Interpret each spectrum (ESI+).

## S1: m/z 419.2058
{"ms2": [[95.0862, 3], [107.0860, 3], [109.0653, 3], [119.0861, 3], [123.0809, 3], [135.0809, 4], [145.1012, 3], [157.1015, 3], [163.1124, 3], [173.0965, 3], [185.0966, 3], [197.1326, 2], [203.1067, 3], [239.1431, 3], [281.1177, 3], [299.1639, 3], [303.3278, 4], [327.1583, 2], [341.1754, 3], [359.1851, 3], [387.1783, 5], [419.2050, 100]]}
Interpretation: Ion formula C23H31O7+; adduct and structure open. A better scan would help confirm this. Estimated probability 0.97. Elutes at 679 s.
Fragment ions: 95.0862 = C7H11+; 107.0860 = C8H11+; 109.0653 = C7H9O+; 119.0861 = C9H11+; 123.0809 = C8H11O+; 135.0809 = C9H11O+; 145.1012 = C11H13+; 157.1015 = C12H13+; 163.1124 = C11H15O+; 173.0965 = C12H13O+; 185.0966 = C13H13O+; 197.1326 = C15H17+; 203.1067 = C13H15O2+; 239.1431 = C17H19O+; 341.1754 = C21H25O4+ (loss of C2H6O3); 419.2050 = C23H31O7+ (precursor)

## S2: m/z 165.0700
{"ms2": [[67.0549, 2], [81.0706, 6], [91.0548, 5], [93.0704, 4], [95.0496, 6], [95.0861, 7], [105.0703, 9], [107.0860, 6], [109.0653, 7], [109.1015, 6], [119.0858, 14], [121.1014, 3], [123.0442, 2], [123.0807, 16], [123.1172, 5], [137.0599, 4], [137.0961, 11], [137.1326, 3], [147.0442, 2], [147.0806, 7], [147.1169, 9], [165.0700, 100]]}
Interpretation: By mass alone: 91.0548 C7H7+. Elutes at 663 s.

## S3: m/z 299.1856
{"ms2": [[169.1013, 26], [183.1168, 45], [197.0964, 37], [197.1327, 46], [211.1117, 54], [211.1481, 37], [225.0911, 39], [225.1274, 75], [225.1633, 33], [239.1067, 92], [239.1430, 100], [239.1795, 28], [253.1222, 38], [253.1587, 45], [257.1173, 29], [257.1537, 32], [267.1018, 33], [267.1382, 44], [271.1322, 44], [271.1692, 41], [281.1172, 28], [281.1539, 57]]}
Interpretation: Likely calcium adduct ion: CaC11H30N3O2Na+. Estimated probability 0.51. Elutes at 662 s.

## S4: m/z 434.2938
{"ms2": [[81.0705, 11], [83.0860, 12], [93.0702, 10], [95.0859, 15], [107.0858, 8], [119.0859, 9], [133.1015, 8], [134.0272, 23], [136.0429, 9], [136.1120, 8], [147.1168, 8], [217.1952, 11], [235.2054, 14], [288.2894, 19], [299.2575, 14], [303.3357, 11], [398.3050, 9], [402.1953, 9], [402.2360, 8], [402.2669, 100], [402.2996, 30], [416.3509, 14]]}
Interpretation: Best ion formula, uncertain: C22H44NO5S+. Elutes at 675 s.

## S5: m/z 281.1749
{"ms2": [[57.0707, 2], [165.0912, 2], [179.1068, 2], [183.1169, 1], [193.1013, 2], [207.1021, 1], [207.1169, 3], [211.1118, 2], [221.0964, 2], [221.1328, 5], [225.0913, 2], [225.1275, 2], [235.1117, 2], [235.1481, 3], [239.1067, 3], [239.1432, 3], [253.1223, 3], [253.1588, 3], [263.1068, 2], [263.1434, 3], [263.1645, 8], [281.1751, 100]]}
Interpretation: Best ion formula, uncertain: C16H25O4+. A better scan would help confirm this. Elutes at 673 s.

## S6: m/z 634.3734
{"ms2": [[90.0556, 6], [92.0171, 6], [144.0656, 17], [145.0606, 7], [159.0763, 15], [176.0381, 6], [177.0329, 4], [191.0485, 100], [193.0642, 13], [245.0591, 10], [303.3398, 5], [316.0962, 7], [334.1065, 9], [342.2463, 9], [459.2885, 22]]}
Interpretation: By mass alone: 144.0656 C6H10NO3+, 90.0556 C3H8NO2+. Elutes at 661 s.

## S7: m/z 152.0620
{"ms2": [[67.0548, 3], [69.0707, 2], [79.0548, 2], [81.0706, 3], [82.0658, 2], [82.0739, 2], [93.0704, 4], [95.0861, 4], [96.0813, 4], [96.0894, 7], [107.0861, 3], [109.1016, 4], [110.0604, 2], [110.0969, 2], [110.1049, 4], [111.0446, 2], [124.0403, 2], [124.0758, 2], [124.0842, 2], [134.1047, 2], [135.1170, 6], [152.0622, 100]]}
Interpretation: Unknown. Elutes at 674 s.

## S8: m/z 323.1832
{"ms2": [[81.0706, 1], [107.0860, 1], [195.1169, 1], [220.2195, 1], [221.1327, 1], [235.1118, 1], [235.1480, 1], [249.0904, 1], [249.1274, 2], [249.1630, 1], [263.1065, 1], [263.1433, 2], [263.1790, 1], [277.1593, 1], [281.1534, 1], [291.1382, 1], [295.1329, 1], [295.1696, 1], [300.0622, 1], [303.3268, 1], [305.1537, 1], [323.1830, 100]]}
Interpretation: Likely calcium adduct ion: CaC16H31N2S+. Estimated probability 0.54. Elutes at 677 s.

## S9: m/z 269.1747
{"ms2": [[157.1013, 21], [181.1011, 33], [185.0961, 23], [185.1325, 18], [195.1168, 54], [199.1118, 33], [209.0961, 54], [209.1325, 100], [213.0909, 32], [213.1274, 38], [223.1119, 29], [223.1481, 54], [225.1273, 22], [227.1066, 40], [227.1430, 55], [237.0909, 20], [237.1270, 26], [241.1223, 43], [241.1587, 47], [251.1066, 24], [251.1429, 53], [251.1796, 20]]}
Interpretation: Best ion formula, uncertain: C15H25O4+. The call may need more than this one scan. Elutes at 685 s.

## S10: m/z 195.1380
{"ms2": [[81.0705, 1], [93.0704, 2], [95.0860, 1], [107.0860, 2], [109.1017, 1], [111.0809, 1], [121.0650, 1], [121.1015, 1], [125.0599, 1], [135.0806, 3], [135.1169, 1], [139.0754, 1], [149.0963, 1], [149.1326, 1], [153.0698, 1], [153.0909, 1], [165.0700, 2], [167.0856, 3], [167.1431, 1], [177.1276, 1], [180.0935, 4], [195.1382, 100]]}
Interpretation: Ion formula C12H19O2+; adduct and structure open. Estimated probability 1.00. Elutes at 684 s.
Fragment ions: 81.0705 = C6H9+; 93.0704 = C7H9+; 95.0860 = C7H11+; 107.0860 = C8H11+ (loss of C4H8O2); 109.1017 = C8H13+ (loss of C4H6O2); 111.0809 = C7H11O+ (loss of C5H8O); 121.0650 = C8H9O+ (loss of C4H10O); 121.1015 = C9H13+ (loss of C3H6O2); 125.0599 = C7H9O2+ (loss of C5H10); 135.0806 = C9H11O+ (loss of C3H8O); 135.1169 = C10H15+ (loss of C2H4O2); 139.0754 = C8H11O2+ (loss of C4H8); 149.0963 = C10H13O+ (loss of C2H6O); 149.1326 = C11H17+ (loss of CH2O2); 153.0909 = C9H13O2+ (loss of C3H6); 167.1431 = C11H19O+ (loss of CO); 177.1276 = C12H17O+ (loss of H2O); 195.1382 = C12H19O2+ (precursor)

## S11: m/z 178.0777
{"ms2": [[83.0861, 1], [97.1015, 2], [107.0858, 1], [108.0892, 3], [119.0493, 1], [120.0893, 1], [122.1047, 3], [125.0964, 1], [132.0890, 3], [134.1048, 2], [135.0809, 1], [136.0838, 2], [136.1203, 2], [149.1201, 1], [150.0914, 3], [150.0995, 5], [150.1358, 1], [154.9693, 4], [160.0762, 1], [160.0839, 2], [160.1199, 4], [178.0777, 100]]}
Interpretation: Unassigned. Elutes at 685 s.

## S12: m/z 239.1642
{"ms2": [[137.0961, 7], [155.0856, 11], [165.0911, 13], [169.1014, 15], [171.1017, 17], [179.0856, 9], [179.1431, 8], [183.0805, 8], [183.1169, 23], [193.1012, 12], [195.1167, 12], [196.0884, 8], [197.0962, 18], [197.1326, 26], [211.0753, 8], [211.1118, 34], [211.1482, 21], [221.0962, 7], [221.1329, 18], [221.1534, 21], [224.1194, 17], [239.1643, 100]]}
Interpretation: Best ion formula, uncertain: C14H23O3+. Elutes at 675 s.

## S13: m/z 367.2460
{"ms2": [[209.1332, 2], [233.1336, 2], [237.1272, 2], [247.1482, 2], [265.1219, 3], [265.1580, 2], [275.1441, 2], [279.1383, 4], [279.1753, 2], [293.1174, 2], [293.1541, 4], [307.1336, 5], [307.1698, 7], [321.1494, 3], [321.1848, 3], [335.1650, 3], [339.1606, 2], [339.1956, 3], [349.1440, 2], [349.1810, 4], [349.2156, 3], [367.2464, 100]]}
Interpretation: No annotation. Elutes at 664 s.

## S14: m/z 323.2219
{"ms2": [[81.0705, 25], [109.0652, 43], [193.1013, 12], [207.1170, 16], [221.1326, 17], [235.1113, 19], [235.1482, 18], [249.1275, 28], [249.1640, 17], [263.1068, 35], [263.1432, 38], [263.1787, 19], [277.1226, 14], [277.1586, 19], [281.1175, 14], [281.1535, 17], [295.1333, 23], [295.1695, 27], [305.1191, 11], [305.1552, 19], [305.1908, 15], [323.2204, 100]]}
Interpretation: Best ion formula, uncertain: C19H31O4+. Elutes at 659 s.

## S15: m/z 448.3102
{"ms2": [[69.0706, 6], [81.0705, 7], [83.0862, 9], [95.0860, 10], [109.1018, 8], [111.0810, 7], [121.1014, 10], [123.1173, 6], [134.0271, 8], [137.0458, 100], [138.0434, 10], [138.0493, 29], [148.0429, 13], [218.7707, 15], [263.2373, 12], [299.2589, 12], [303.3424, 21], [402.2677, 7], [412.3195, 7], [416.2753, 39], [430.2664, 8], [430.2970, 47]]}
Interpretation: By mass alone: 137.0458 C5H5N4O+, 123.1173 C9H15+, 121.1014 C9H13+, 111.0810 C7H11O+, 109.1018 C8H13+, 95.0860 C7H11+, 83.0862 C6H11+, 81.0705 C6H9+. Elutes at 686 s.

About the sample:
Listed for the study as a whole: Synechococcus, environmental samples
Mass spectrometer: Orbitrap QExactive HF
Preparation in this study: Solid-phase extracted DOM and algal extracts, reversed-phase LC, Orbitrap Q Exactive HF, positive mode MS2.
Material: mixture of algal extract and marine DOM
Data set: DOM Interlab-LCMS 2021 - lab15
